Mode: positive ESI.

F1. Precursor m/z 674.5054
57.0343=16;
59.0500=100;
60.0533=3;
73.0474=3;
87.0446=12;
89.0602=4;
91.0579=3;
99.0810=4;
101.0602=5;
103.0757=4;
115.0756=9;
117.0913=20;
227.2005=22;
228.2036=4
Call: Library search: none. No confident formula. Low-mass fragments fit 117.0913 C6H13O2+, 115.0756 C6H11O2+, 87.0446 C4H7O2+, 59.0500 C3H7O+, 57.0343 C3H5O+. Observed at 3989 s.

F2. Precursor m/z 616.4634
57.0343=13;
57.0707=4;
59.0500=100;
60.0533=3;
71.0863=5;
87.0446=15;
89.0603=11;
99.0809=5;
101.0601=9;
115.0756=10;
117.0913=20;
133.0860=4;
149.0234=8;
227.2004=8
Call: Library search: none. No confident formula. Low-mass fragments fit 117.0913 C6H13O2+, 89.0603 C4H9O2+, 87.0446 C4H7O2+, 59.0500 C3H7O+, 57.0343 C3H5O+. Observed at 3991 s.

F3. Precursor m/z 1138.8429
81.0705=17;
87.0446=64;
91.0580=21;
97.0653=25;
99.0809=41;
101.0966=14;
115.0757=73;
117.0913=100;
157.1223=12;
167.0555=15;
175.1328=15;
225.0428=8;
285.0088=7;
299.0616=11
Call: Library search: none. No confident formula. Low-mass fragments fit 117.0913 C6H13O2+, 115.0757 C6H11O2+, 99.0809 C6H11O+, 97.0653 C6H9O+, 87.0446 C4H7O2+. Observed at 3992 s.

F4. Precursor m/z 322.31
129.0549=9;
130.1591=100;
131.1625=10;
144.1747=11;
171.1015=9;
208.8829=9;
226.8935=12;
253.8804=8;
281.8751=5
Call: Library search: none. No confident formula. Low-mass fragments fit 144.1747 C9H22N+, 130.1591 C8H20N+. Observed at 3992 s.

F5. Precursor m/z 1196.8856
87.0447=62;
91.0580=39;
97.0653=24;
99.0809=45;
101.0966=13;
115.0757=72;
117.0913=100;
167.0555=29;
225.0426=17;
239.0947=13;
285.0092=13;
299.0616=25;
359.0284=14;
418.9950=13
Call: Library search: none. No confident formula. Low-mass fragments fit 117.0913 C6H13O2+, 115.0757 C6H11O2+, 99.0809 C6H11O+, 97.0653 C6H9O+, 87.0447 C4H7O2+. Observed at 3992 s.

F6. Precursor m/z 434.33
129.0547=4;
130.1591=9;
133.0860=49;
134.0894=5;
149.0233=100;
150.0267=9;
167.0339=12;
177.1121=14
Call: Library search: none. No confident formula. Low-mass fragments fit 130.1591 C8H20N+. Observed at 3992 s.

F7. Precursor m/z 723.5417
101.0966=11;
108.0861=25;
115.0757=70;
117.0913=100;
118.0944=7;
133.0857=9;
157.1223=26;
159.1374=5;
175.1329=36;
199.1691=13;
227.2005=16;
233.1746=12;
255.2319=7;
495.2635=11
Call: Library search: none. No confident formula. Low-mass fragments fit 117.0913 C6H13O2+, 115.0757 C6H11O2+, 101.0966 C6H13O+. Observed at 3994 s.

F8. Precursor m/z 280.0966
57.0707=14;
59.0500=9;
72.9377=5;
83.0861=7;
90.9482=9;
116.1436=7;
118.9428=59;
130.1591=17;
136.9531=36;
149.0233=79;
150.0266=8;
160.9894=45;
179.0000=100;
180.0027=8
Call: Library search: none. No confident formula. Low-mass fragments fit 116.1436 C7H18N+, 83.0861 C6H11+, 59.0500 C3H7O+, 57.0707 C4H9+. Observed at 3995 s.

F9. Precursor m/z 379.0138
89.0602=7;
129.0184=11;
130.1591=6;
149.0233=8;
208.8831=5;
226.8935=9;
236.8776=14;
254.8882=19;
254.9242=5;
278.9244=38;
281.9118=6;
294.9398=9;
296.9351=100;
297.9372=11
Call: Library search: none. No confident formula. Low-mass fragments fit 130.1591 C8H20N+, 89.0602 C4H9O2+. Observed at 3996 s.

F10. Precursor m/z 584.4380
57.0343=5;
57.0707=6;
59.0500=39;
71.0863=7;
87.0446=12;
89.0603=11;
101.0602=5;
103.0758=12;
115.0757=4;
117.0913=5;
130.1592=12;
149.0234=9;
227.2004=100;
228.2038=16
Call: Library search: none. No confident formula. Low-mass fragments fit 130.1592 C8H20N+, 103.0758 C5H11O2+, 89.0603 C4H9O2+, 87.0446 C4H7O2+, 59.0500 C3H7O+. Observed at 3996 s.

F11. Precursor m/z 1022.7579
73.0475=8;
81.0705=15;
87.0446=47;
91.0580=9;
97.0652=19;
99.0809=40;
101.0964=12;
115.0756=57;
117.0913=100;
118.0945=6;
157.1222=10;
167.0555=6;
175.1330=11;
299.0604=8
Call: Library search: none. No confident formula. Low-mass fragments fit 117.0913 C6H13O2+, 115.0756 C6H11O2+, 99.0809 C6H11O+, 97.0652 C6H9O+, 87.0446 C4H7O2+. Observed at 3996 s.

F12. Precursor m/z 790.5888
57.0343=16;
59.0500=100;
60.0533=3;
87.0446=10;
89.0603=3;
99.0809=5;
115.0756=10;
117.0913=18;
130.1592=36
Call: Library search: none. No confident formula. Low-mass fragments fit 130.1592 C8H20N+, 117.0913 C6H13O2+, 115.0756 C6H11O2+, 59.0500 C3H7O+, 57.0343 C3H5O+. Observed at 3997 s.

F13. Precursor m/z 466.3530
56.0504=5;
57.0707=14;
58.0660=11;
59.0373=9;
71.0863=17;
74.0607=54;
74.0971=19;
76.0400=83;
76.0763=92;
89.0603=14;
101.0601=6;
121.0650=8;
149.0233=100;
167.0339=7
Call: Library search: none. No confident formula. Low-mass fragments fit 76.0763 C3H10NO+, 76.0400 C2H6NO2+, 74.0971 C4H12N+, 74.0607 C3H8NO+, 71.0863 C5H11+. Observed at 3997 s.

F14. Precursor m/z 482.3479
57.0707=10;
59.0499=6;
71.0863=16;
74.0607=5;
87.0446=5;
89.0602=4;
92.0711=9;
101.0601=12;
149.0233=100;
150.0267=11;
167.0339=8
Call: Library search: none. No confident formula. Low-mass fragments fit 101.0601 C5H9O2+, 92.0711 C3H10NO2+, 71.0863 C5H11+, 59.0499 C3H7O+, 57.0707 C4H9+. Observed at 3997 s.

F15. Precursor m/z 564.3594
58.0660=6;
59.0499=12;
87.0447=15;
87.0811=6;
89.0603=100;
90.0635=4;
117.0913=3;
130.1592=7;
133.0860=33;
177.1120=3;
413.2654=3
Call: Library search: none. No confident formula. Low-mass fragments fit 130.1592 C8H20N+, 89.0603 C4H9O2+, 87.0447 C4H7O2+, 59.0499 C3H7O+, 58.0660 C3H8N+. Often a marker: 89.0603 (polyethylene glycol unit); isomers are possible. Observed at 3998 s.

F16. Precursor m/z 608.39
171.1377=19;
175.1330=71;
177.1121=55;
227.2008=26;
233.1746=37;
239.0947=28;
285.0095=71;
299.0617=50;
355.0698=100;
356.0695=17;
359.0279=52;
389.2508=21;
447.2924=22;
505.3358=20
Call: Reads as siloxane background ion. Observed at 3998 s.

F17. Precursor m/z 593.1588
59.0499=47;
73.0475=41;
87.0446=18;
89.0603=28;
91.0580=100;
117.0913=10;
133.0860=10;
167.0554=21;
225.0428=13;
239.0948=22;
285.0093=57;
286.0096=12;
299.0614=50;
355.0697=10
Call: Reads as siloxane background ion. Observed at 3998 s.

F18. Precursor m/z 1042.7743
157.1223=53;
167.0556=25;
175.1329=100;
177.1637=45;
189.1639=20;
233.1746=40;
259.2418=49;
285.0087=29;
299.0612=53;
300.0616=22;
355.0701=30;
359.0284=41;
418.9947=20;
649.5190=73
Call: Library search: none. No confident formula. Observed at 3999 s.

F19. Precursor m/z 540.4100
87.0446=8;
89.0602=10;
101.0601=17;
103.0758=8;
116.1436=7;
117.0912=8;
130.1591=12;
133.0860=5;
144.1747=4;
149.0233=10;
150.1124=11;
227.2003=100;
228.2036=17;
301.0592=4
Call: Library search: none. No confident formula. Low-mass fragments fit 130.1591 C8H20N+, 103.0758 C5H11O2+, 101.0601 C5H9O2+, 89.0602 C4H9O2+, 87.0446 C4H7O2+. Observed at 4002 s.

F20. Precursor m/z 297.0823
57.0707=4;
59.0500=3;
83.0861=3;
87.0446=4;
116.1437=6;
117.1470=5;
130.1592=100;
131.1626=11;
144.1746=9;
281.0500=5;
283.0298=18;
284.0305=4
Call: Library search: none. No confident formula. Observed at 4003 s.

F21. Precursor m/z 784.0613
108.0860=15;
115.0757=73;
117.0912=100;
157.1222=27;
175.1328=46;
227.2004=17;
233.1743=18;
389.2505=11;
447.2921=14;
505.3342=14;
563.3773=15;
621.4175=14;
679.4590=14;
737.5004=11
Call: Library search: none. No confident formula. Low-mass fragments fit 117.0912 C6H13O2+, 115.0757 C6H11O2+. Observed at 4003 s.

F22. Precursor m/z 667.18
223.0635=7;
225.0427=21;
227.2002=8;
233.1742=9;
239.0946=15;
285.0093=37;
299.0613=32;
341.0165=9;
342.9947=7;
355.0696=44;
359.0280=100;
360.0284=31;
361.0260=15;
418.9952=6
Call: Reads as siloxane background ion. Observed at 4003 s.

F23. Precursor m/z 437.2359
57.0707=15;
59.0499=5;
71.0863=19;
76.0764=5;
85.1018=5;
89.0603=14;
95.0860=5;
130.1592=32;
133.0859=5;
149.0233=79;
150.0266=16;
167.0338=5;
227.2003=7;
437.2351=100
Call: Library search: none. No confident formula. Low-mass fragments fit 130.1592 C8H20N+, 89.0603 C4H9O2+, 85.1018 C6H13+, 71.0863 C5H11+, 57.0707 C4H9+. Often a marker: 89.0603 (polyethylene glycol unit); isomers are possible. Observed at 4005 s.

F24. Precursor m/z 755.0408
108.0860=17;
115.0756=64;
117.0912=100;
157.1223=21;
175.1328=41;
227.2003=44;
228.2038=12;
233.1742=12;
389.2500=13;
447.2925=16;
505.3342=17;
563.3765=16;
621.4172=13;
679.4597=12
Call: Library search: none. No confident formula. Low-mass fragments fit 117.0912 C6H13O2+, 115.0756 C6H11O2+. Observed at 4005 s.

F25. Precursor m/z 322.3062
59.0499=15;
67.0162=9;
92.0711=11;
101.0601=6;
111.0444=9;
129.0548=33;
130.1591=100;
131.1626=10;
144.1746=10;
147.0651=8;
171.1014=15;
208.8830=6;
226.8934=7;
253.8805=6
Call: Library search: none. No confident formula. Low-mass fragments fit 130.1591 C8H20N+, 111.0444 C6H7O2+, 101.0601 C5H9O2+, 92.0711 C3H10NO2+, 59.0499 C3H7O+. Observed at 4006 s.

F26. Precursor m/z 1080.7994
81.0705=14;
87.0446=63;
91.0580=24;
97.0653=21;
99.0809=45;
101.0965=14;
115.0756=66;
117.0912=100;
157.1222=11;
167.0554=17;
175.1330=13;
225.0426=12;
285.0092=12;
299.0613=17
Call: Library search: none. No confident formula. Low-mass fragments fit 117.0912 C6H13O2+, 115.0756 C6H11O2+, 99.0809 C6H11O+, 97.0653 C6H9O+, 87.0446 C4H7O2+. Observed at 4006 s.

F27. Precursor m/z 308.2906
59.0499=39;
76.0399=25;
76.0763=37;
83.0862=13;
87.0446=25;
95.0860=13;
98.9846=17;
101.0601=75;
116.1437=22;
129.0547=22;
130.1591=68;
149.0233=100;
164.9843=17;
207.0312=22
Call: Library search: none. No confident formula. Low-mass fragments fit 130.1591 C8H20N+, 101.0601 C5H9O2+, 76.0763 C3H10NO+, 76.0399 C2H6NO2+, 59.0499 C3H7O+. Observed at 4006 s.

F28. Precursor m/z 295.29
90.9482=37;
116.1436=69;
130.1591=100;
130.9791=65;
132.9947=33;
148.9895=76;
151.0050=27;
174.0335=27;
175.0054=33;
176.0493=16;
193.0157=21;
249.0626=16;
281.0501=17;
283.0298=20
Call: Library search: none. No confident formula. Observed at 4006 s.

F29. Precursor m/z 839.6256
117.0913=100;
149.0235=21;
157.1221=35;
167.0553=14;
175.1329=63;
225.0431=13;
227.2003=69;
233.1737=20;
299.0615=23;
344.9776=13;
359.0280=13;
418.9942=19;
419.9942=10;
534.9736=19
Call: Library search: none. No confident formula. Low-mass fragments fit 117.0913 C6H13O2+. Observed at 4007 s.

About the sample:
Source: Theonella swinhoei
Mass spectrometer: Q Exactive
Study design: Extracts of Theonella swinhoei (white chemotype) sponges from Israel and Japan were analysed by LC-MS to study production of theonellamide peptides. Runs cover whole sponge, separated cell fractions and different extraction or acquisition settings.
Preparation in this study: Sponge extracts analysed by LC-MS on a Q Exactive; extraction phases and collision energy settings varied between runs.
Title: Theonella swinhoei (white chemotype)
